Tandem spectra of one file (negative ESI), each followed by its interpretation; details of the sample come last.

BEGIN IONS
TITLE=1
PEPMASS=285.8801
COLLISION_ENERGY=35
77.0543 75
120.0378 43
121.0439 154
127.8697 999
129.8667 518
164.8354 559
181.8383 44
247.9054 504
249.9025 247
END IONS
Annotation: Likely inorganic or metal-containing ion. Observed at 163 s.

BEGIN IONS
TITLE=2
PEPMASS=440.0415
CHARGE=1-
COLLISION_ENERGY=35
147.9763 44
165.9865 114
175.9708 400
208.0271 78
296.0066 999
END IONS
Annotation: Tentative formulas, best first: C16H14N3O10S- (96% of fragment height). The first would be C16H15N3O10S as [M-H]-. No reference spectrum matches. Observed at 162 s.

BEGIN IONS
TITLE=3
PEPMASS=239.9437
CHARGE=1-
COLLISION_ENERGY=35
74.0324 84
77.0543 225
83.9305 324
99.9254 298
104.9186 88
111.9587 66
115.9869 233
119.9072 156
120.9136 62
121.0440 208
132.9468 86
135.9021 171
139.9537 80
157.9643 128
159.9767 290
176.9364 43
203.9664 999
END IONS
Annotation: Likely inorganic or metal-containing ion. Observed at 162 s.

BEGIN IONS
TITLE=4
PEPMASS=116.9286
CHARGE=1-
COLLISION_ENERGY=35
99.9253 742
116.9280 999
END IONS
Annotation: Likely inorganic or metal-containing ion. This scan alone may not settle the call. Observed at 161 s.

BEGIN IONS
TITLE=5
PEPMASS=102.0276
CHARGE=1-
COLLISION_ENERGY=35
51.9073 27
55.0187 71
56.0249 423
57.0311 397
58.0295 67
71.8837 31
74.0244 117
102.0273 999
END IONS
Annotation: No confident formula. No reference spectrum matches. Observed at 162 s.

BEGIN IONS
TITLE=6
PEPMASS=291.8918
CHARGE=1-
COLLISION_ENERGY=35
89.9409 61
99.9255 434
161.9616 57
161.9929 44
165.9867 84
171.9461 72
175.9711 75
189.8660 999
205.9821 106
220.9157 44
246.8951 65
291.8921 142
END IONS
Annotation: Likely inorganic or metal-containing ion. Observed at 164 s.

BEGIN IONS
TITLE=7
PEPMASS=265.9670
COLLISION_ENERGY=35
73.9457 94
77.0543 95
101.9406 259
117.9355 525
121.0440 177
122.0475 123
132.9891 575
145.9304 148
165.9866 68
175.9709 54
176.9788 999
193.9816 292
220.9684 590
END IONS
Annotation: Likely inorganic or metal-containing ion. Observed at 165 s.

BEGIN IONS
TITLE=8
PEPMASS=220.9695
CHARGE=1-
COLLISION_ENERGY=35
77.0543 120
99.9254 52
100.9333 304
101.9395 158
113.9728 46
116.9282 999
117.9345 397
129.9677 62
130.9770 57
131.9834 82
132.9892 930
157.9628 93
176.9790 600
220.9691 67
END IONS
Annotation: Likely inorganic or metal-containing ion. Observed at 163 s.

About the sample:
Species: Homo sapiens
Instrument: Thermo Orbitrap Fusion Lumos Tribrid
Preparation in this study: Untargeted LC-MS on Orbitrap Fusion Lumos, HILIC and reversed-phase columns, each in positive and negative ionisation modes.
This injection: material: pre-infusion CD19 CAR-T cells; method: reversed-phase negative mode; clinical group: leukemia; sample source: CAR-T cells; outcome: Long term responders
Title: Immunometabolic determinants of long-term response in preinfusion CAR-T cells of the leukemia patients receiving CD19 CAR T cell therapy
